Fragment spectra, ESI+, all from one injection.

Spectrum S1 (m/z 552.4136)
57.0706 50 (C4H9+)
59.0612 379 (C2H7N2+)
67.0550 85 (C5H7+)
69.0707 63 (C5H9+)
71.0861 46 (C5H11+)
81.0704 103 (C6H9+)
83.0860 66 (C6H11+)
92.0226 44
93.0703 44 (C7H9+)
95.0861 104 (C7H11+)
97.1016 44 (C7H13+)
104.1073 44 (C5H14NO+)
107.0858 41 (C8H11+)
109.1015 74 (C8H13+)
111.0442 43 (C6H7O2+)
119.0855 43 (C9H11+)
123.1167 35 (C9H15+)
184.0733 98 (C10H11NNaO+)
467.3884 43
517.4254 145
535.4365 141
552.4138 999 (C32H55N3NaO3+ (precursor))
ID: Tentative composition C32H55N3NaO3+. Another ion of the same compound would help confirm this. Confidence 0.73. Elutes at 410 s.

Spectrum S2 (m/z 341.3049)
57.0706 487 (C4H9+)
67.0549 300 (C5H7+)
69.0706 423 (C5H9+)
71.0863 623 (C5H11+)
81.0704 398 (C6H9+)
83.0862 433 (C6H11+)
85.1017 309 (C6H13+)
92.0204 105
95.0862 501 (C7H11+)
97.1015 355 (C7H13+)
107.0859 81 (C8H11+)
109.1016 257 (C8H13+)
123.1171 201 (C9H15+)
133.1012 81 (C10H13+)
141.1275 198 (C9H17O+)
155.1434 210 (C10H19O+)
245.2260 240
263.2371 224 (C18H31O+ (loss of C3H10O2))
281.2473 353
299.2579 999
299.3500 307
341.3045 323 (C21H41O3+ (precursor))
ID: Likely formula C21H40O3 ([M+H]+, ion C21H41O3+). Confidence 0.90. Elutes at 410 s.

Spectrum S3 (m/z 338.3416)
55.0551 114 (C4H7+)
57.0707 287 (C4H9+)
69.0706 419 (C5H9+)
71.0862 250 (C5H11+)
81.0705 231 (C6H9+)
83.0862 400 (C6H11+)
85.1017 144 (C6H13+)
92.0239 117
95.0861 290 (C7H11+)
97.1016 319 (C7H13+)
100.0763 200 (C5H10NO+)
109.1015 148 (C8H13+)
111.0809 112 (C7H11O+)
111.1169 196 (C8H15+)
114.0914 137 (C6H12NO+)
121.1016 120 (C9H13+)
135.1170 152 (C10H15+)
269.0045 166
298.3463 304
303.3042 138
321.3152 202 (C22H41O+ (loss of NH3))
338.3418 999 (C22H44NO+ (precursor))
ID: A weak lead: FA 22:1 amide, C22H43NO, [M+H]+. Confidence 0.56. Elutes at 410 s.

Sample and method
Species: Homo sapiens
Instrument: Q-Exactive MS
Study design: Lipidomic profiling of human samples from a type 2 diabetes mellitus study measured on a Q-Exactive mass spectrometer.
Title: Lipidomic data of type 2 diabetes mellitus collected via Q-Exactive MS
Tags: metabolomics
Accession: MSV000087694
